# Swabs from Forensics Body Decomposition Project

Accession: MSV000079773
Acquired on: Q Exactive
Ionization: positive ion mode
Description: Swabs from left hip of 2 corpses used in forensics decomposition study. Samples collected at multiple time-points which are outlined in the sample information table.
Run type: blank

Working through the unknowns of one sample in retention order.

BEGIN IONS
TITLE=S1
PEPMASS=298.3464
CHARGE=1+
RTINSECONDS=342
81.071 2
83.086 2 C6H11+
85.103 1 C6H13+
87.045 2
89.060 4
95.086 2
97.103 2 C7H13+
102.128 1 C6H16N+
109.103 2
111.118 1 C8H15+
133.086 3
133.103 1
135.118 1
177.114 1
186.222 18 C12H28N+
187.225 3
257.271 1
283.175 2
298.346 100 C20H44N+ precursor
END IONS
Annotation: Tentative composition C20H44N+. Estimated probability 0.66.

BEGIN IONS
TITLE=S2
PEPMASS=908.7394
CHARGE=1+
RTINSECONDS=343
255.231 19 C16H31O2+
256.235 3
283.263 100 C18H35O2+
284.266 20
311.294 18 C20H39O2+
312.297 4
908.740 3 C50H102NO12+ precursor
END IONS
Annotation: C50H102NO12+; most likely C50H98O12 as [M+NH4]+. No structure assigned. Estimated probability 0.83.
Candidates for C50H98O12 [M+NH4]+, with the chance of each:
- CCCCCCCCCCCCCCCC(=O)OCCOCCOCCOCCOCCOCCOCCOCCOCCOC(=O)CCCCCCCCCCCCCCC: 0.30
- none of these: 0.70

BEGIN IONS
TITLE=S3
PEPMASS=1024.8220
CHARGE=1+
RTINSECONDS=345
283.263 100 C18H35O2+
284.266 19
311.294 95 C20H39O2+
312.297 21
1024.821 5 C56H114NO14+ precursor
END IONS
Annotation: Tentative composition C56H114NO14+. Estimated probability 0.61.
Candidates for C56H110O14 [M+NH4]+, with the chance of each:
- CCCCCCCCCCCCCCCCCC(=O)OCCOCCOCCOCCOCCOCCOCCOCCOCCOCCOCCOC(=O)CCCCCCCCCCCCCCC: 0.39
- none of these: 0.61

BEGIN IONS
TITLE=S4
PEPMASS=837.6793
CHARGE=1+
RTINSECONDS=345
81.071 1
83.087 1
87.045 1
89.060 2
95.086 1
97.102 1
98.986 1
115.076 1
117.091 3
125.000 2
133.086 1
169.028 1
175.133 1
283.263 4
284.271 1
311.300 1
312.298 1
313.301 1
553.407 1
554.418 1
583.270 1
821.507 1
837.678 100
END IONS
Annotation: By mass alone: 97.102 C7H13+, 95.086 C7H11+, 89.060 C4H9O2+, 87.045 C4H7O2+, 83.087 C6H11+, 81.071 C6H9+. Often a marker: 89.060 (polyethylene glycol unit); isomers are possible.

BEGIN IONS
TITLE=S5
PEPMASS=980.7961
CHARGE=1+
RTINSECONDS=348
283.263 100 C18H35O2+
284.266 20
311.294 96 C20H39O2+
312.297 21
980.796 4 C54H110NO13+ precursor
END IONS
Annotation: Tentatively CCCCCCCCCCCCCCCCCC(=O)OCCOCCOCCOCCOCCOCCOCCOCCOCCOCCOC(=O)CCCCCCCCCCCCCCC or a related isomer (C54H106O13, [M+NH4]+). Estimated probability 0.60.
Candidates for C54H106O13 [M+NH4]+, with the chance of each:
- CCCCCCCCCCCCCCCCCC(=O)OCCOCCOCCOCCOCCOCCOCCOCCOCCOCCOC(=O)CCCCCCCCCCCCCCC: 0.60
- none of these: 0.40

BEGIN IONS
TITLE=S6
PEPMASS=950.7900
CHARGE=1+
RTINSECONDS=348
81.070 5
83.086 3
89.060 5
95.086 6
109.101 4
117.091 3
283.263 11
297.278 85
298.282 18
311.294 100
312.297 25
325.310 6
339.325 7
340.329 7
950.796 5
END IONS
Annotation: By mass alone: 95.086 C7H11+, 81.070 C6H9+.

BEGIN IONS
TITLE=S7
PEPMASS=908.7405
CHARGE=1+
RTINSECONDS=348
255.232 27 C16H31O2+
256.235 5
283.263 100 C18H35O2+
284.266 20
311.294 28 C20H39O2+
312.297 7
908.741 3 C50H102NO12+ precursor
END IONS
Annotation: C50H102NO12+; most likely C50H98O12 as [M+NH4]+. No structure assigned. Estimated probability 0.83.
Candidates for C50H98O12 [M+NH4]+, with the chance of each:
- CCCCCCCCCCCCCCCC(=O)OCCOCCOCCOCCOCCOCCOCCOCCOCCOC(=O)CCCCCCCCCCCCCCC: 0.30
- none of these: 0.70

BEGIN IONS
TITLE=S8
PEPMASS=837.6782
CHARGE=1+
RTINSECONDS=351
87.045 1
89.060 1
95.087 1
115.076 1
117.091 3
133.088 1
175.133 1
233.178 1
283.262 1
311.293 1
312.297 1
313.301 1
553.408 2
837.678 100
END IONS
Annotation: By mass alone: 95.087 C7H11+, 89.060 C4H9O2+, 87.045 C4H7O2+. Often a marker: 89.060 (polyethylene glycol unit); isomers are possible.

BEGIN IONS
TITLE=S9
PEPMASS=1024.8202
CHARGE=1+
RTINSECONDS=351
81.070 3
89.060 7
95.086 5 C7H11+
283.263 100 C18H35O2+
284.266 20
311.294 100 C20H39O2+
312.297 21
1024.827 5 C56H114NO14+ precursor
END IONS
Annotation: Tentative composition C56H114NO14+. Estimated probability 0.61.
Candidates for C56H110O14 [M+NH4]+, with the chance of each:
- CCCCCCCCCCCCCCCCCC(=O)OCCOCCOCCOCCOCCOCCOCCOCCOCCOCCOCCOC(=O)CCCCCCCCCCCCCCC: 0.39
- none of these: 0.61

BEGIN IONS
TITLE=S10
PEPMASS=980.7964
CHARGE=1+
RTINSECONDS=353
283.263 100 C18H35O2+
284.266 19
311.294 96 C20H39O2+
312.297 21
980.796 4 C54H110NO13+ precursor
END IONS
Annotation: Tentatively CCCCCCCCCCCCCCCCCC(=O)OCCOCCOCCOCCOCCOCCOCCOCCOCCOCCOC(=O)CCCCCCCCCCCCCCC or a related isomer (C54H106O13, [M+NH4]+). Estimated probability 0.60.
Candidates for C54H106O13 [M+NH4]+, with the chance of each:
- CCCCCCCCCCCCCCCCCC(=O)OCCOCCOCCOCCOCCOCCOCCOCCOCCOCCOC(=O)CCCCCCCCCCCCCCC: 0.60
- none of these: 0.40

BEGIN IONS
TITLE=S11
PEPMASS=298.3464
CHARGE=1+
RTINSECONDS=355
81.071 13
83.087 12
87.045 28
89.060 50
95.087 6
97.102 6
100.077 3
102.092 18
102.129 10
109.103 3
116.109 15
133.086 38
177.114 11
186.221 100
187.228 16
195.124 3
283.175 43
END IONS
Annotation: By mass alone: 102.129 C6H16N+, 97.102 C7H13+, 95.087 C7H11+, 89.060 C4H9O2+, 87.045 C4H7O2+, 83.087 C6H11+, 81.071 C6H9+. Often a marker: 89.060 (polyethylene glycol unit); isomers are possible.

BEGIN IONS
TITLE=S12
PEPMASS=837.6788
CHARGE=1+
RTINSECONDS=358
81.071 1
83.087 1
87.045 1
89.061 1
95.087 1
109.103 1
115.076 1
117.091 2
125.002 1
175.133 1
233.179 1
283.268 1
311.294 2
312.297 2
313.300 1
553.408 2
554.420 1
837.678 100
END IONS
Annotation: By mass alone: 109.103 C8H13+, 95.087 C7H11+, 89.061 C4H9O2+, 87.045 C4H7O2+, 83.087 C6H11+, 81.071 C6H9+. Often a marker: 89.061 (polyethylene glycol unit); isomers are possible.

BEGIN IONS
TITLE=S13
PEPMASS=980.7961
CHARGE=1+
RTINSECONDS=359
283.263 100 C18H35O2+
284.266 19
311.294 95 C20H39O2+
312.297 20
980.796 4 C54H110NO13+ precursor
END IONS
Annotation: Tentatively CCCCCCCCCCCCCCCCCC(=O)OCCOCCOCCOCCOCCOCCOCCOCCOCCOCCOC(=O)CCCCCCCCCCCCCCC or a related isomer (C54H106O13, [M+NH4]+). Estimated probability 0.60.
Candidates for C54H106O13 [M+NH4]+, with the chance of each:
- CCCCCCCCCCCCCCCCCC(=O)OCCOCCOCCOCCOCCOCCOCCOCCOCCOCCOC(=O)CCCCCCCCCCCCCCC: 0.60
- none of these: 0.40

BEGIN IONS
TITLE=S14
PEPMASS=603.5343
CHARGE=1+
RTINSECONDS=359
79.055 7 C6H7+
81.070 30 C6H9+
83.086 24 C6H11+
85.103 5 C6H13+
93.071 11 C7H9+
95.086 37 C7H11+
97.102 18 C7H13+
98.985 100
107.086 9 C8H11+
109.101 22 C8H13+
111.118 8 C8H15+
116.996 3
121.101 19 C9H13+
123.119 8
135.119 14
149.133 7 C11H17+
163.150 3
247.242 5 C18H31+
264.269 9
265.252 9 C18H33O+
447.346 6 C28H47O4+
603.535 65 C39H71O4+ precursor
END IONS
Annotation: The ion is C39H71O4+. Estimated probability 0.96.

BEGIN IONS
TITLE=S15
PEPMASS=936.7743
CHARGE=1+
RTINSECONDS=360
95.086 4 C7H11+
283.263 100 C18H35O2+
284.266 18
311.294 98 C20H39O2+
312.297 24
936.771 4 C52H106NO12+ precursor
END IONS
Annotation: Likely CCCCCCCCCCCCCCCCCC(=O)OCCOCCOCCOCCOCCOCCOCCOCCOCCOC(=O)CCCCCCCCCCCCCCC or a close isomer (C52H102O12, [M+NH4]+). Estimated probability 0.75.
Candidates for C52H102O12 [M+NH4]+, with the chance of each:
- CCCCCCCCCCCCCCCCCC(=O)OCCOCCOCCOCCOCCOCCOCCOCCOCCOC(=O)CCCCCCCCCCCCCCC: 0.75
- none of these: 0.25
